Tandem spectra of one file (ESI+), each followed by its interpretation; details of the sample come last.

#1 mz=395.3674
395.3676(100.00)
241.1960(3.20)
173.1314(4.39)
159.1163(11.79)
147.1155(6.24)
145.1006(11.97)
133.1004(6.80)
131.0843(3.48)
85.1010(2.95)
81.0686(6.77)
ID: Tentative composition C29H47+. Likely class: Steroids and steroid derivatives. (p = 0.88). It comes off at 8.2 min.
Chance of each structure: Ikshusterol, CCC(CCC(C)C1CCC2C3C(O)C=C4CC(O)CCC4(C)C3CCC12C)C(C)C as [M+H-2H2O]+ 19%; Stigmast-4-ene-3,6-diol, CCC(CCC(C)C1CCC2C3CC(O)C4=CC(O)CCC4(C)C3CCC12C)C(C)C as [M+H-2H2O]+ 4%; CCC(CCC(C)C1CCC2C3C=CC4=CC=CCC4(C)C3CCC12C)C(C)C as [M+H]+ 4%; none of these 73%
Fragment ions: 395.3676: precursor; 173.1314: C13H17+; 159.1163: C12H15+; 147.1155: C11H15+; 145.1006: C11H13+; 133.1004: C10H13+; 131.0843: C10H11+; 85.1010: C6H13+

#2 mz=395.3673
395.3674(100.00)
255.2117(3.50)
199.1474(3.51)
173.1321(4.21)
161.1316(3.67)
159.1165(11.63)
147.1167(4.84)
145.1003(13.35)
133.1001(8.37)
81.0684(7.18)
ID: Tentative composition C29H47+. (p = 0.88). It comes off at 8.2 min.
Chance of each structure: Ikshusterol, CCC(CCC(C)C1CCC2C3C(O)C=C4CC(O)CCC4(C)C3CCC12C)C(C)C as [M+H-2H2O]+ 19%; Stigmast-4-ene-3,6-diol, CCC(CCC(C)C1CCC2C3CC(O)C4=CC(O)CCC4(C)C3CCC12C)C(C)C as [M+H-2H2O]+ 4%; CCC(CCC(C)C1CCC2C3C=CC4=CC=CCC4(C)C3CCC12C)C(C)C as [M+H]+ 4%; none of these 73%
Fragment ions: 395.3674: precursor; 199.1474: C15H19+; 173.1321: C13H17+; 161.1316: C12H17+; 159.1165: C12H15+; 147.1167: C11H15+; 145.1003: C11H13+; 133.1001: C10H13+

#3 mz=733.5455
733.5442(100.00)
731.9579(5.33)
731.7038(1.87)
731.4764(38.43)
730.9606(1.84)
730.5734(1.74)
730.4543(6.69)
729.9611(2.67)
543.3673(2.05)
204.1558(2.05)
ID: Tentative composition C38H78NaO11+. Another ion of the same compound would help confirm this. It comes off at 8.2 min.

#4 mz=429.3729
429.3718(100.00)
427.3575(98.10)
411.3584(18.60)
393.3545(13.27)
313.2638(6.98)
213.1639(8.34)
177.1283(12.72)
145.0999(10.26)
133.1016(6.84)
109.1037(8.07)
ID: The ion is C29H49O2+. It comes off at 8.3 min.

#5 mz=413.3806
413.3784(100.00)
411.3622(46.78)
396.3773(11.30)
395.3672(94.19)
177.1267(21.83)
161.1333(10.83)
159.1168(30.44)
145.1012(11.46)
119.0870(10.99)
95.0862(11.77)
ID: Fragments with one fitting formula: 159.1168 C12H15+, 145.1012 C11H13+. Ranked ion formulas (unconfirmed): C26H53OS+ (64% of fragment height). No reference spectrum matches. It comes off at 8.3 min.

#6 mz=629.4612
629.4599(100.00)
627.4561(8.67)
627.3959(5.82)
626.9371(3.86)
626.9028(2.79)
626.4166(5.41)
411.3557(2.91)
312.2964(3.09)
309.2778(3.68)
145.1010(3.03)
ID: Fragments with one fitting formula: 145.1010 C11H13+. No confident formula. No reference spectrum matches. It comes off at 8.3 min.

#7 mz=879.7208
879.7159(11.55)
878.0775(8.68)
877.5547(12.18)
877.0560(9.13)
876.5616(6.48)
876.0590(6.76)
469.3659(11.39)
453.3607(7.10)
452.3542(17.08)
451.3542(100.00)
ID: Tentative composition C58H96NaO4+. (p = 0.88). It comes off at 8.4 min.
Fragment ions: 879.7159: precursor; 469.3659: C31H49O3+

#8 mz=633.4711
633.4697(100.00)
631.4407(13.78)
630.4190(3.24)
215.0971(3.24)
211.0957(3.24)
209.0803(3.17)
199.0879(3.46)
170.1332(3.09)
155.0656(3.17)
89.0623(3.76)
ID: Tentative composition C38H65O7+. A better scan would help confirm this. It comes off at 8.4 min.

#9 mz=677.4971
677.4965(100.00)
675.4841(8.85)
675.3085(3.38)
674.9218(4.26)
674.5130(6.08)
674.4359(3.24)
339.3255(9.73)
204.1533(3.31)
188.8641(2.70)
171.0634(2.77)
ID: Tentative composition C40H69O8+. It comes off at 8.4 min.

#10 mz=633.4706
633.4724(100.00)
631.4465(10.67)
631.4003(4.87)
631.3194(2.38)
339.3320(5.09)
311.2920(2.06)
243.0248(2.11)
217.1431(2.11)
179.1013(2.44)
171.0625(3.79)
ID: Tentative composition C38H65O7+. A better scan would help confirm this. It comes off at 8.5 min.

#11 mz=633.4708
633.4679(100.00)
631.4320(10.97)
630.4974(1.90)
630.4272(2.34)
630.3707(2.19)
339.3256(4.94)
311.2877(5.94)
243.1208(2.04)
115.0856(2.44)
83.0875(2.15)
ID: Tentative composition C38H65O7+. A better scan would help confirm this. It comes off at 8.5 min.

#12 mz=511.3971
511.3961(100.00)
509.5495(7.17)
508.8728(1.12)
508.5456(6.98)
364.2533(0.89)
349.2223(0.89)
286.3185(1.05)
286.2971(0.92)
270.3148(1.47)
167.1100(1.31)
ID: The ion is C28H56NaO6+. Another ion of the same compound would help confirm this. It comes off at 8.5 min.

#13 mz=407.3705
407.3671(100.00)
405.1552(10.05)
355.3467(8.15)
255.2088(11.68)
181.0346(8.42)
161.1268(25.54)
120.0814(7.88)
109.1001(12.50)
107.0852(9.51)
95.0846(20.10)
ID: Fragments with one fitting formula: 109.1001 C8H13+, 107.0852 C8H11+, 95.0846 C7H11+. No confident formula. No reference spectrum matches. It comes off at 8.6 min.

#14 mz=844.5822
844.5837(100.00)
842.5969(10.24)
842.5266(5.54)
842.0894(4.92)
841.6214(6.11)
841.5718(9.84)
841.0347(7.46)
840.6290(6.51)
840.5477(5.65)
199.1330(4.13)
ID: Tentative composition C47H84NNaO8P+. Another ion of the same compound would help confirm this. It comes off at 8.6 min.

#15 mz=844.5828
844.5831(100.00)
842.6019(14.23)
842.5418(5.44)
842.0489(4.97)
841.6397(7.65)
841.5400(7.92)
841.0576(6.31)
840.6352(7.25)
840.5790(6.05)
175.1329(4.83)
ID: Tentative composition C47H84NNaO8P+. Another ion of the same compound would help confirm this. It comes off at 8.6 min.

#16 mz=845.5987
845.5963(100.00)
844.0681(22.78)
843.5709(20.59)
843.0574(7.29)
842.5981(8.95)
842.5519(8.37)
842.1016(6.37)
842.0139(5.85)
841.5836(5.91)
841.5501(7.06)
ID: Tentative composition C44H86NaO13+. A better scan would help confirm this. It comes off at 8.7 min.

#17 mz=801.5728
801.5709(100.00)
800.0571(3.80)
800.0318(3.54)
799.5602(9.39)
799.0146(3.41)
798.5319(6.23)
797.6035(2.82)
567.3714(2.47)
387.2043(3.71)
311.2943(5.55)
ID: Tentative composition C42H82NaO12+. A better scan would help confirm this. It comes off at 8.7 min.

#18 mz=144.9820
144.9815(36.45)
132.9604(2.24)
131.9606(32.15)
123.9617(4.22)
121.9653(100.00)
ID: Reads as inorganic or metal-containing ion. (p = 0.80). It comes off at 8.8 min.

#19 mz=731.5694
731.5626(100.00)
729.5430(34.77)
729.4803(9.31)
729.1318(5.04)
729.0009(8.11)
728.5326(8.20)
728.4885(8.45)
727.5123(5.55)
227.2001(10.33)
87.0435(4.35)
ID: Fragments with one fitting formula: 87.0435 C4H7O2+. No confident formula. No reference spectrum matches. It comes off at 8.8 min.

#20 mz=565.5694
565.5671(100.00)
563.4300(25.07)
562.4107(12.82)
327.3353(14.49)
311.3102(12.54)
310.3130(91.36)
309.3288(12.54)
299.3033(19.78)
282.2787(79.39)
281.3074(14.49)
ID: Tentative composition C36H73N2O2+. A better scan would help confirm this. It comes off at 8.8 min.

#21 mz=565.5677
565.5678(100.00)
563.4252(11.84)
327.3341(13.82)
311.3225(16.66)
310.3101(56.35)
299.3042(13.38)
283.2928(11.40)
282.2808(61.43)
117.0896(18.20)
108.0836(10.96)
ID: The ion is C36H73N2O2+. A better scan would help confirm this. It comes off at 8.8 min.

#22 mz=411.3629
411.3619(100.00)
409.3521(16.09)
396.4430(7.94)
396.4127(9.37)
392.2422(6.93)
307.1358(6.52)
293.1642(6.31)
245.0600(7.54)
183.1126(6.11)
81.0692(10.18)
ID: Tentative composition C29H47O+. A better scan would help confirm this. It comes off at 8.8 min.

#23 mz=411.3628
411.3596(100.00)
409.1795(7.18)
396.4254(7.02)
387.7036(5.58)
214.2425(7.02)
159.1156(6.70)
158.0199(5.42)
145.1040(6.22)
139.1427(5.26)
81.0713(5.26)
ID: Tentative composition C29H47O+. A better scan would help confirm this. It comes off at 8.8 min.

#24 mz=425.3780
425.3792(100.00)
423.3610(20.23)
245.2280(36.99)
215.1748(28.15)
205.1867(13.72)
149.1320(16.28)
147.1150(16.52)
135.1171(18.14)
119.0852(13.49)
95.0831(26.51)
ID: Fragments with one fitting formula: 149.1320 C11H17+, 135.1171 C10H15+, 119.0852 C9H11+. No confident formula. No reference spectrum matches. It comes off at 8.8 min.

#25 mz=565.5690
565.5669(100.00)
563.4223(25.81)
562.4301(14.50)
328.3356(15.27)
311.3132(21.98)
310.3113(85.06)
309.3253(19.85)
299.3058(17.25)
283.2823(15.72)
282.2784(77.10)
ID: Tentative composition C36H73N2O2+. A better scan would help confirm this. It comes off at 8.8 min.

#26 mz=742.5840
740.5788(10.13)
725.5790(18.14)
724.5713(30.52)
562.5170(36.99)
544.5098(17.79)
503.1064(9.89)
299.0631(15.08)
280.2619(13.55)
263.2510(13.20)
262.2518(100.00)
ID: C42H80NO9+; most likely C42H79NO9 as [M+H]+. No structure assigned. Likely class: Sphingolipids. (p = 0.91). It comes off at 8.9 min.
Fragment ions: 725.5790: C42H79NO8+•; 724.5713: C42H78NO8+ loss of H2O; 562.5170: C36H68NO3+; 280.2619: C18H34NO+; 262.2518: C18H32N+

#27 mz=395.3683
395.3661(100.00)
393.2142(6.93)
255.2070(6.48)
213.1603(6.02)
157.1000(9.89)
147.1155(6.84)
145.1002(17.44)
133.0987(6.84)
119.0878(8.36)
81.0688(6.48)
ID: Tentative composition C29H47+. A better scan would help confirm this. It comes off at 8.9 min.

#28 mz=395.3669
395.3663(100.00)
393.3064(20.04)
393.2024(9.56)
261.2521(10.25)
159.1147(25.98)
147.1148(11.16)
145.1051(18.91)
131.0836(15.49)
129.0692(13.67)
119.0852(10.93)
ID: Tentative composition C29H47+. A better scan would help confirm this. It comes off at 9.0 min.

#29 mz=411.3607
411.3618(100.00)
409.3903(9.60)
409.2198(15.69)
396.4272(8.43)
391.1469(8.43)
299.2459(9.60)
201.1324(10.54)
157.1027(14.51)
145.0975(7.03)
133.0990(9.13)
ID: Tentative composition C29H47O+. A better scan would help confirm this. It comes off at 9.0 min.

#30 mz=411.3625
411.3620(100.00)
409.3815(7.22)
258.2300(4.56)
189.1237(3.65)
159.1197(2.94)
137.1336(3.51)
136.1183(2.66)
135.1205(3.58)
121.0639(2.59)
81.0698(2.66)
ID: The ion is C29H47O+. A better scan would help confirm this. It comes off at 9.0 min.

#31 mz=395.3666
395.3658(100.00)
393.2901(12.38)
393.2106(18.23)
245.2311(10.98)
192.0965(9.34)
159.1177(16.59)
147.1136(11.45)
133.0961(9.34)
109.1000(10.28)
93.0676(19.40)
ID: Tentative composition C29H47+. A better scan would help confirm this. It comes off at 9.1 min.

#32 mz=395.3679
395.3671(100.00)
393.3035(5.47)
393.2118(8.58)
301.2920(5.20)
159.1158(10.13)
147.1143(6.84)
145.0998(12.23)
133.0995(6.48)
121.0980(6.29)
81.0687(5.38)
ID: Tentative composition C29H47+. It comes off at 9.1 min.

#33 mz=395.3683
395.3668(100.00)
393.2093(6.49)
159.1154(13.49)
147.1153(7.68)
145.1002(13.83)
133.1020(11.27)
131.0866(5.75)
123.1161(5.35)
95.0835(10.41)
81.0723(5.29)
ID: Tentative composition C29H47+. It comes off at 9.1 min.

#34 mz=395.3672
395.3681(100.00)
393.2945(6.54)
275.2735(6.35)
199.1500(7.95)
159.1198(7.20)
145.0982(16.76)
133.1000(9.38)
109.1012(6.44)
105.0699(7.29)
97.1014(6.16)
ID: Tentative composition C29H47+. It comes off at 9.1 min.
